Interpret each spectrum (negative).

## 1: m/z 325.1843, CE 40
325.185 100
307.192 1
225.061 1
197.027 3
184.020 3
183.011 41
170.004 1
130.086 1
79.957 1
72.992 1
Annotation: Candidate ion formulas, none certain: C18H29O3S-, score 0.43. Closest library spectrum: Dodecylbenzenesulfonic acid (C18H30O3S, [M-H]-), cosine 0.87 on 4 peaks; too weak to name it. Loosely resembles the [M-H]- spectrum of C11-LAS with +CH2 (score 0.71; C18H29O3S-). Elutes at 5.7 min.

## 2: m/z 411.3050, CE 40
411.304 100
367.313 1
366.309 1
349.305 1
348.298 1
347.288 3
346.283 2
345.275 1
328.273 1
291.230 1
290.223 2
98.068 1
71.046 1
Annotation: Losses from the precursor: CO2 to 367.313, CH2O2 + H2O to 347.288. Elutes at 5.7 min.

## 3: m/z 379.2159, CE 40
379.216 69 precursor
96.959 100 HO4S-
79.956 3
Annotation: C18H35O6S-; most likely C18H36O6S as [M-H]-. No structure assigned. (p = 0.76). Elutes at 5.7 min.
Structure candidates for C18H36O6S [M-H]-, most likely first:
decyl 2-sulfooxyoctanoate, CCCCCCCCCCOC(=O)C(CCCCCC)OS(=O)(=O)O: 0.26
9-sulfooxyoctadecanoic acid, CCCCCCCCCC(CCCCCCCC(=O)O)OS(=O)(=O)O: 0.10
10-sulfooxyoctadecanoic acid, CCCCCCCCC(CCCCCCCCC(=O)O)OS(=O)(=O)O: 0.09
dodecyl 2-sulfooxyhexanoate, CCCCCCCCCCCCOC(=O)C(CCCC)OS(=O)(=O)O: 0.09
tetradecyl 3-sulfooxybutanoate, CCCCCCCCCCCCCCOC(=O)CC(C)OS(=O)(=O)O: 0.06
not listed: 0.40
